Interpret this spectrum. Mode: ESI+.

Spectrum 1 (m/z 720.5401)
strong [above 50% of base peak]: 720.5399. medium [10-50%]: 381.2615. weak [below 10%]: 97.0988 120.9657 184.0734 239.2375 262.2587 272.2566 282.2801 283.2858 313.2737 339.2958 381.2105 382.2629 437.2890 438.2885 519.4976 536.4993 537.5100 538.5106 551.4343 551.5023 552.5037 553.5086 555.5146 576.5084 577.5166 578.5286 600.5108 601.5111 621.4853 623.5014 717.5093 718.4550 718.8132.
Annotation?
Probably HexCer 34:2;O2, C40H75NO8, as [M+Na]+. This ion alone may not settle the call. Estimated probability 0.80. Elutes at 613 s.

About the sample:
Source given for the study: food metagenome
Instrument: maXis
Extract: ethanol-water
Method: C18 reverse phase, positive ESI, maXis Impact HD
Material: food
Data set: GFOP - Food - Plate1-26;28
Keywords: Food, Global FoodOmics, GFOP, Beverage
Repository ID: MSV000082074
